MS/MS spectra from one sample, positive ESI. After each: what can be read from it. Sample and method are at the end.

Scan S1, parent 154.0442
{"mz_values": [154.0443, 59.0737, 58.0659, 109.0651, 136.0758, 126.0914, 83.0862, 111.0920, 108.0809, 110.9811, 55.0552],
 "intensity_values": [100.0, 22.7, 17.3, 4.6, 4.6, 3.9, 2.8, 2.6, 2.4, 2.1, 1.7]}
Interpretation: Small ions: 109.0651 C7H9O+. Elutes at 163 s. Energy setting: 35.

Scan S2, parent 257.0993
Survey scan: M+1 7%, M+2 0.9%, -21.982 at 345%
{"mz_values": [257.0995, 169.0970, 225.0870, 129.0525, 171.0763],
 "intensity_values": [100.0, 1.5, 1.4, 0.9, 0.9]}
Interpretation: Composition C10H18NaO6+; not identified further. Another ion of the same compound would help confirm this. Elutes at 144 s. Energy setting: 35.

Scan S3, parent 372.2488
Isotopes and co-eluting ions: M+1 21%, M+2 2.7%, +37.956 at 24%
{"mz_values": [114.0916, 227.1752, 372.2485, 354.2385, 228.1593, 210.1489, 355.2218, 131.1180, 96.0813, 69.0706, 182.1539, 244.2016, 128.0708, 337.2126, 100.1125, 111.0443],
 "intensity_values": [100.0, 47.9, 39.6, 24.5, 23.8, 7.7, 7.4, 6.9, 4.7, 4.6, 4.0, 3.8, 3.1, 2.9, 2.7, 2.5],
 "assignment": ["C6H12NO+", "C12H23N2O2+", "C18H34N3O5+ (precursor)", "", "C12H22NO3+", "C12H20NO2+", "", "C6H15N2O+", "C6H10N+", "C5H9+", "C11H20NO+", "", "", "", "", ""]}
Interpretation: Ion C18H34N3O5+, likely [M+H]+ of C18H33N3O5; structure open. Elutes at 145 s. Energy setting: 35.
Chance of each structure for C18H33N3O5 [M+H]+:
NC(=O)CCCCCNC(=O)CCCCCNC(=O)CCCCC(=O)O (in silico) (12%)
CC(=O)CCC(NC(=O)CCCCCNC(=O)CCCCCN)C(=O)O (in silico) (3%)
none of these (85%)

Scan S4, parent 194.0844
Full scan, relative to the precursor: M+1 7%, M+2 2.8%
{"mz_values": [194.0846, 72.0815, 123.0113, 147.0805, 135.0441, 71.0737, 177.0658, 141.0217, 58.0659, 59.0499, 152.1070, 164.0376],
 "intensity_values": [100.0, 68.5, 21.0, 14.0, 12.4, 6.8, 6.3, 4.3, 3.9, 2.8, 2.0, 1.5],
 "assignment": ["C7H16NO3S+ (precursor)", "C4H10N+", "C3H7O3S+", "", "", "", "", "", "C3H8N+", "C3H7O+", "", ""]}
Interpretation: Tentative composition C7H16NO3S+. Elutes at 166 s. Energy setting: 35.

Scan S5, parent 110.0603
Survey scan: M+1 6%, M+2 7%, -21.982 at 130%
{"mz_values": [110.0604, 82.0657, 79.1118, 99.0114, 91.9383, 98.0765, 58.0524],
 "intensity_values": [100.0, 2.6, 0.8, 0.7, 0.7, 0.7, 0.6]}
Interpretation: Composition C6H8NO+; not identified further. This scan alone may not settle the call. Elutes at 148 s. Energy setting: 35.

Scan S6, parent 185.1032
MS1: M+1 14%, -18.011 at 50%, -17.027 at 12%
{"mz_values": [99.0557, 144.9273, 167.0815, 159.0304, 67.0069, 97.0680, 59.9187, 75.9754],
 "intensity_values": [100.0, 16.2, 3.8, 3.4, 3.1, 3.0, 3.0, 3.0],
 "assignment": ["C4H7N2O+", "", "", "", "", "", "", ""]}
Interpretation: Composition C7H13N4O2+; not identified further. This scan alone may not settle the call. Elutes at 170 s. Energy setting: 35.

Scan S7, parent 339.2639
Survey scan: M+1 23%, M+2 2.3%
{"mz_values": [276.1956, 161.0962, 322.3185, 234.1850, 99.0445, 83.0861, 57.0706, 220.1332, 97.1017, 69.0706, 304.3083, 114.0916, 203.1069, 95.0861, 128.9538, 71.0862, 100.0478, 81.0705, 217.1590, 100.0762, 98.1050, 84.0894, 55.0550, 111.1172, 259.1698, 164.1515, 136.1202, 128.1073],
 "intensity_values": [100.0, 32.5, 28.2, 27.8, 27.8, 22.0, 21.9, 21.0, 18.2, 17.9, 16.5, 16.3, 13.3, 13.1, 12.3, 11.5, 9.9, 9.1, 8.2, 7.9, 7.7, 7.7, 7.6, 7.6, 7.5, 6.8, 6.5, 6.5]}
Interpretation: Small ions: 161.0962 C11H13O+, 128.1073 C7H14NO+, 114.0916 C6H12NO+, 111.1172 C8H15+, 100.0762 C5H10NO+, 99.0445 C5H7O2+, 97.1017 C7H13+, 95.0861 C7H11+, 83.0861 C6H11+, 81.0705 C6H9+, 71.0862 C5H11+. Elutes at 151 s. Energy setting: 35.

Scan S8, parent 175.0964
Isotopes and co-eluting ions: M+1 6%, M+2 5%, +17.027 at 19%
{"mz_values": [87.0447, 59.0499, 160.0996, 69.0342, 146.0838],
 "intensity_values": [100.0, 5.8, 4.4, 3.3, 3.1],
 "assignment": ["C4H7O2+", "C3H7O+", "", "", ""]}
Interpretation: Ion C8H15O4+, likely [M+H]+ of C8H14O4; structure open. Elutes at 159 s. Energy setting: 35.

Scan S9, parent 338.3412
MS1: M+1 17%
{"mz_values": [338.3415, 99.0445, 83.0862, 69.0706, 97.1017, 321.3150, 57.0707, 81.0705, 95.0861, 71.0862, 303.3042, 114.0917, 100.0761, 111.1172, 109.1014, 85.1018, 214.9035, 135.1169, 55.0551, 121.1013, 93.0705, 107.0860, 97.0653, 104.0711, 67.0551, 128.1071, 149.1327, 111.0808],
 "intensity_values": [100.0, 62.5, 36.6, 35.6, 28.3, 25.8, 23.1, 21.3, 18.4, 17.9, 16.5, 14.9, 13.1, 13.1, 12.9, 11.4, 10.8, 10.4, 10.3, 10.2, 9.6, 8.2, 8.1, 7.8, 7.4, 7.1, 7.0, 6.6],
 "assignment": ["C22H44NO+ (precursor)", "", "C6H11+", "C5H9+", "C7H13+", "", "C4H9+", "C6H9+", "C7H11+", "C5H11+", "", "C6H12NO+", "C5H10NO+", "C8H15+", "C8H13+", "C6H13+", "", "C10H15+", "C4H7+", "C9H13+", "C7H9+", "C8H11+", "C6H9O+", "", "C5H7+", "C7H14NO+", "C11H17+", "C7H11O+"]}
Interpretation: Composition C22H44NO+; not identified further. Elutes at 147 s. Energy setting: 35.

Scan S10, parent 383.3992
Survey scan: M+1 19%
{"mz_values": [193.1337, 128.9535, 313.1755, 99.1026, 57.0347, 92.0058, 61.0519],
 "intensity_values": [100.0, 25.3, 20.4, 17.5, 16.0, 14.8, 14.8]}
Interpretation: Ranked ion formulas (unconfirmed): C24H51N2O+ (39% of fragment height). Elutes at 170 s. Energy setting: 35.

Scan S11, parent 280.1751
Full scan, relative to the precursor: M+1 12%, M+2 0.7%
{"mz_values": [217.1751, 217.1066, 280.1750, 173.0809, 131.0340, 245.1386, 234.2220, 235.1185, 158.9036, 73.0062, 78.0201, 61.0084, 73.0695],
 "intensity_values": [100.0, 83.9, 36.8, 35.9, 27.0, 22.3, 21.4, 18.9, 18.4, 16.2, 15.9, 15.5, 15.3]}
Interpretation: Tentative composition C12H26NO6+. This scan alone may not settle the call. Elutes at 143 s. Energy setting: 35.

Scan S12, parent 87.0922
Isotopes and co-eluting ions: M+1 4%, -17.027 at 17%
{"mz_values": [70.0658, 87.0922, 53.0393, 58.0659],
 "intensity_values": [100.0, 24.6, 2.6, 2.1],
 "assignment": ["C4H8N+", "C4H11N2+ (precursor)", "", ""]}
Interpretation: Ion C4H11N2+, likely [M+H]+ of C4H10N2; structure open. Elutes at 152 s. Energy setting: 35.
Chance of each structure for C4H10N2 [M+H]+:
2-methylprop-1-ene-1,1-diamine, CC(C)=C(N)N (11%)
1-imino-2-methylpropan-2-amine, CC(C)(N)C=N (4%)
but-3-ene-1,1-diamine, C=CCC(N)N (4%)
2-(methylideneamino)propan-2-amine, C=NC(C)(C)N (4%)
pyrrolidin-3-amine, NC1CCNC1 (3%)
none of these (74%)

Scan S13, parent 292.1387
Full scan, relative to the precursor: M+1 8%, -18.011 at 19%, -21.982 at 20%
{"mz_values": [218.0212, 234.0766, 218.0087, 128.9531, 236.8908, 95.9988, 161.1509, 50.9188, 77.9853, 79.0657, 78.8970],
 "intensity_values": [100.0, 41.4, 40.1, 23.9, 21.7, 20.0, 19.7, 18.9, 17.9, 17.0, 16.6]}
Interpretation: Tentative composition C12H22NO7+. This scan alone may not settle the call. Much of the strong signal is not assigned to this ion. Elutes at 163 s. Energy setting: 35.

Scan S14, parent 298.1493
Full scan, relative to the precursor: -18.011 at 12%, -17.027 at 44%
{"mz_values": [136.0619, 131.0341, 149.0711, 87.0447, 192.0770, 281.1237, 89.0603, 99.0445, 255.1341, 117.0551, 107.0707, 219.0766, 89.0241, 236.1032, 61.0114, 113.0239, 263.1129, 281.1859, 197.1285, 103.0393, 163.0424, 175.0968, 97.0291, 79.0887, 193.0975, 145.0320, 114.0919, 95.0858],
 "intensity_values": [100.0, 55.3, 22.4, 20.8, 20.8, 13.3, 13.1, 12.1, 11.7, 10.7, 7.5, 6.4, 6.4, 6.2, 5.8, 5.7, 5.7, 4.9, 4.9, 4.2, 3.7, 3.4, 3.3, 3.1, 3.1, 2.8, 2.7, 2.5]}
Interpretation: Tentative composition C11H24NO8+. The call may need more than this one scan. Elutes at 146 s. Energy setting: 35.

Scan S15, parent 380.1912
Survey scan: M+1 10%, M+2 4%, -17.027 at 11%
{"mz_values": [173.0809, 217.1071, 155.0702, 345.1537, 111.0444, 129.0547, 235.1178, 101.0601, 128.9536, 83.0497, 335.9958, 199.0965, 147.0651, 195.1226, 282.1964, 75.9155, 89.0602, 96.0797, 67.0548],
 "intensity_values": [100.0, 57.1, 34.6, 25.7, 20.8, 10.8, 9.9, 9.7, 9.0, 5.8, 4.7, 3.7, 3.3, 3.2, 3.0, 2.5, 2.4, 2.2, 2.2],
 "assignment": ["C8H13O4+", "C10H17O5+", "C8H11O3+", "", "C6H7O2+", "C6H9O3+", "C10H19O6+", "C5H9O2+", "", "C5H7O+", "", "", "", "", "", "", "", "", ""]}
Interpretation: Tentatively O=C(O)CCCCC(=O)OCCOCCOC(=O)CCCCC(=O)O or a related isomer (C16H26O9, [M+NH4]+). Likely class: Carboxylic acids and derivatives. Elutes at 150 s. Energy setting: 35.
Chance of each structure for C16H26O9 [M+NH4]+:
O=C(O)CCCCC(=O)OCCOCCOC(=O)CCCCC(=O)O (46%)
none of these (54%)

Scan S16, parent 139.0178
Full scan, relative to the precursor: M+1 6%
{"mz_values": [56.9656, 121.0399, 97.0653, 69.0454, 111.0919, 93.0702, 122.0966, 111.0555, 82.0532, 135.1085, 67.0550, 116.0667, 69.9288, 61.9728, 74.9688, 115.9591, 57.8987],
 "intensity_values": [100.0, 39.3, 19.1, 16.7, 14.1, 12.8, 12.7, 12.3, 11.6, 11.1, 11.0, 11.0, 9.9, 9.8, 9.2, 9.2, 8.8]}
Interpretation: Probably not a sample metabolite as such: calcium adduct ion, CaC4H7N2O+. This scan alone may not settle the call. Elutes at 147 s. Energy setting: 35.

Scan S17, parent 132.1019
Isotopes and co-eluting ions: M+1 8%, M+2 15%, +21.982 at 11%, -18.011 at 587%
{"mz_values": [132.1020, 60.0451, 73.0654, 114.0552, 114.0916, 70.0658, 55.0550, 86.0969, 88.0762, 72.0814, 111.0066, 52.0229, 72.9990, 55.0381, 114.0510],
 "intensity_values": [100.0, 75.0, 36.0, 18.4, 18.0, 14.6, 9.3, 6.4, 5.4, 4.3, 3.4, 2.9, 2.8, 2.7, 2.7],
 "assignment": ["C6H14NO2+ (precursor)", "C2H6NO+", "C4H9O+", "", "C6H12NO+", "C4H8N+", "C4H7+", "C5H12N+", "C4H10NO+", "C4H10N+", "", "", "", "", ""]}
Interpretation: Ion C6H14NO2+, likely [M+H]+ of C6H13NO2; structure open. Elutes at 151 s. Energy setting: 35.

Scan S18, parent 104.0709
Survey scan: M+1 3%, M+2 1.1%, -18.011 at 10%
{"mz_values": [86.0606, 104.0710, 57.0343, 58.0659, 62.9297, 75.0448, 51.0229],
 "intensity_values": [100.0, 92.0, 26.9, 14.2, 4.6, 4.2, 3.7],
 "assignment": ["C4H8NO+", "C4H10NO2+ (precursor)", "C3H5O+", "C3H8N+", "", "C3H7O2+", ""]}
Interpretation: Likely 3-aminoisobutanoic acid, CC(CN)C(=O)O (C4H9NO2, [M+H]+). Elutes at 145 s. Energy setting: 35.
Chance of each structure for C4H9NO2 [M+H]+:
3-aminoisobutanoic acid, CC(CN)C(=O)O (80%)
none of these (20%)

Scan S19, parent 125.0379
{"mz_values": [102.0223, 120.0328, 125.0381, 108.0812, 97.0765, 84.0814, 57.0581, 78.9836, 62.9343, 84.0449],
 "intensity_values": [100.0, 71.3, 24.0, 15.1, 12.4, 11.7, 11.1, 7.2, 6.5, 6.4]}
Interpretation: No confident match or formula. The spectrum may be mixed. Elutes at 159 s. Energy setting: 35.

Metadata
Instrument: Q Exactive
Sample metadata: run type: pooled QC; method: HILIC positive mode DDA; chromatography: HILIC; SeQuant ZIC- pHILIC (150 x 2.1mm,5um); material: Marine particulate matter
Project: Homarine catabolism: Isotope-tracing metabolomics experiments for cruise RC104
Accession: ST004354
